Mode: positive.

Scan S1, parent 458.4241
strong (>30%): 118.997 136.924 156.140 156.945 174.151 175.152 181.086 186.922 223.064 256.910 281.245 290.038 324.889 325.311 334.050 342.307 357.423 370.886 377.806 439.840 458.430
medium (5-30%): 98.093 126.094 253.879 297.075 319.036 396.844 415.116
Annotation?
Tentative composition C27H56NO4+. This scan alone may not settle the call. Some main peaks are unassigned, so the spectrum may be mixed. Retention 7.4 min.

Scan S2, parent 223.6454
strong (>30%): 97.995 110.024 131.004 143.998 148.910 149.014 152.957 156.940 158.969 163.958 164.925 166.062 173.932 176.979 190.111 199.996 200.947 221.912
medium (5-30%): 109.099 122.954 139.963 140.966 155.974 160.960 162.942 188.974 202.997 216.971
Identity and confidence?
Reads as inorganic or metal-containing ion. Confidence 0.65. Retention 7.6 min.

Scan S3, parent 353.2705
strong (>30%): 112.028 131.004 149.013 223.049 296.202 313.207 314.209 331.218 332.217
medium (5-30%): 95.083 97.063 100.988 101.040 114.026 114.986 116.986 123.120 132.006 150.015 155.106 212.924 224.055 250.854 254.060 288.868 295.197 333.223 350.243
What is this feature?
Tentative composition C19H38NaO4+. Another ion of the same compound would help confirm this. Some main peaks are unassigned, so the spectrum may be mixed. Retention 7.7 min.

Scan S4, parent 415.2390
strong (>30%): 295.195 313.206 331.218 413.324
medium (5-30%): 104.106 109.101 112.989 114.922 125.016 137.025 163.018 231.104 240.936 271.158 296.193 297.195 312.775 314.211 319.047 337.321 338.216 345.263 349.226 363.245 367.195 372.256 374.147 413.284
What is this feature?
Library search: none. No formula scored well. Retention 7.7 min.

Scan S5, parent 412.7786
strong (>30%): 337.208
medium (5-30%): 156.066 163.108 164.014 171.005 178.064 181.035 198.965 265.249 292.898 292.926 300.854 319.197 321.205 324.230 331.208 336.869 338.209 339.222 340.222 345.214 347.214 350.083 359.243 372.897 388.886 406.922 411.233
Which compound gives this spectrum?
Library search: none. No formula scored well. Retention 7.9 min.

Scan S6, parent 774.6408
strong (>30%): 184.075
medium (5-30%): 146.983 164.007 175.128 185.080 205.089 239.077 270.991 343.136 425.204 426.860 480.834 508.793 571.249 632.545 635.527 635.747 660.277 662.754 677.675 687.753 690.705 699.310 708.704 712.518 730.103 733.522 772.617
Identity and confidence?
Probably PC O-36:1, C44H88NO7P, as [M+H]+. Confidence 0.74. Retention 8.0 min.
Annotated peaks: 184.075 C5H15NO4P+

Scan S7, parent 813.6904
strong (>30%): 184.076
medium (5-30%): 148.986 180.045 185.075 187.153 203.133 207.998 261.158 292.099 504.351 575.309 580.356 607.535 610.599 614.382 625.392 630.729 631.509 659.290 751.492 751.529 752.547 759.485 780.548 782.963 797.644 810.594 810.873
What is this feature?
Probably SM 42:2;O2, C47H93N2O6P, as [M+H]+. Confidence 0.74. Retention 8.1 min.
Annotated peaks: 631.509 C36H72O6P+ (C11H22N2 lost); 184.076 C12H10NO+

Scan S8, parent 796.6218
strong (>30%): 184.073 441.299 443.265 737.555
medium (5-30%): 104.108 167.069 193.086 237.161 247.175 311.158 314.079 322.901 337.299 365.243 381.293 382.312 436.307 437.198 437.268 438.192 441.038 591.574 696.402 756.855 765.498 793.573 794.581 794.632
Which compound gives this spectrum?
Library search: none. No formula scored well. Retention 8.3 min.

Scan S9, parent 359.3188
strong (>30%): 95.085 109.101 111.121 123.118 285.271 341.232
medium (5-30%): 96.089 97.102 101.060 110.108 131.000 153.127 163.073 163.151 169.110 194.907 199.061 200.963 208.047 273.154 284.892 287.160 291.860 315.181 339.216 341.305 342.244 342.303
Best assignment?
Tentative composition C21H43O4+. Some main peaks are unassigned, so the spectrum may be mixed. Retention 8.3 min.

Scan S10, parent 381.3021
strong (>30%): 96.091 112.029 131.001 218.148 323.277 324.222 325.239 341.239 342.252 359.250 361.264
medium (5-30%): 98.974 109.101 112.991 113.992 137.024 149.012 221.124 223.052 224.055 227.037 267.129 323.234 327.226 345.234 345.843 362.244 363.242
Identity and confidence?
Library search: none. No formula scored well. Mass differences fit C4H8 to 325.239. Retention 8.4 min.

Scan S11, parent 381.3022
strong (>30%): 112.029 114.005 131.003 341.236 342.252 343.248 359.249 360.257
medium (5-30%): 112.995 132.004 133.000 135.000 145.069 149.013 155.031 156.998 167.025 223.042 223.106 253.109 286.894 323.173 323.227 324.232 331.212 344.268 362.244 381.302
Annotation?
Tentative composition C21H42NaO4+. Another ion of the same compound would help confirm this. Some main peaks are unassigned, so the spectrum may be mixed. Retention 8.4 min.

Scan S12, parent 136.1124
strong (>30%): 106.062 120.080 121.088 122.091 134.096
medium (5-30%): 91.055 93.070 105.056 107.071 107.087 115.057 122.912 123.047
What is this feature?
The ion is C9H14N+. This scan alone may not settle the call. Retention 8.4 min.

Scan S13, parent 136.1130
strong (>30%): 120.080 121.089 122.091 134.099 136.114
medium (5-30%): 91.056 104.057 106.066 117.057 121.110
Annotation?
The ion is C9H14N+. This scan alone may not settle the call. Retention 8.5 min.

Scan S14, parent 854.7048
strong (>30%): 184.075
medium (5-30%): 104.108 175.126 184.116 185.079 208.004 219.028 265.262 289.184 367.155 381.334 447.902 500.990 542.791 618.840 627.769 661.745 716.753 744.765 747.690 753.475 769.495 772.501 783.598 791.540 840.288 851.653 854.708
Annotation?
Tentative composition C50H97NO7P+. Retention 8.6 min.

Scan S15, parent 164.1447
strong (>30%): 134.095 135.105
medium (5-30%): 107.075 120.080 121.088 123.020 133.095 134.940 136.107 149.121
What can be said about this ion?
Tentative composition C11H18N+. This scan alone may not settle the call. Some main peaks are unassigned, so the spectrum may be mixed. Retention 8.6 min.

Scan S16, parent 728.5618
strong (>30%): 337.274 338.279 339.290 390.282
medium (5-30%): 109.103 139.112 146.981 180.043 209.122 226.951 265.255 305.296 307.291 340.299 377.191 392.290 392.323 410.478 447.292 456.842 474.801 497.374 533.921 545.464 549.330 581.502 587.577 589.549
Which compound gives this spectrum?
Tentatively the lipid PE O-36:3 (C41H78NO7P, [M+H]+). Retention 8.7 min.

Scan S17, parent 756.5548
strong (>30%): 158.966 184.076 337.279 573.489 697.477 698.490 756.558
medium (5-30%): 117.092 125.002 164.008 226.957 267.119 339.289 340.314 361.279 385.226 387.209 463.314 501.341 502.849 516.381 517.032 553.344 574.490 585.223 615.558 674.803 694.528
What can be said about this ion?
Tentative composition C42H79NO8P+. This scan alone may not settle the call. Retention 8.8 min.

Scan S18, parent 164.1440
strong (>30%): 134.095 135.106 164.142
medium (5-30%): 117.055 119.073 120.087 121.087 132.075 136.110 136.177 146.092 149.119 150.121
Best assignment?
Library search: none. No formula scored well. Retention 8.8 min.

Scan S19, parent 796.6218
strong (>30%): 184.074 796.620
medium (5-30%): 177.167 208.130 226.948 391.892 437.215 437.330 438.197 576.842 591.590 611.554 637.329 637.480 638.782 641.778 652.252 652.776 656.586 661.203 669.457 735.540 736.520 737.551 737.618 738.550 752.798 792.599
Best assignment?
Tentative composition C44H88NNaO7P+. Another ion of the same compound would help confirm this. Retention 8.8 min.

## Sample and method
Sample origin: Homo sapiens
MS platform: maXis
Preparation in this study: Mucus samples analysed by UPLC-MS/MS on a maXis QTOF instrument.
Material: sinus mucus
Title: CF sinusitis samples
Repository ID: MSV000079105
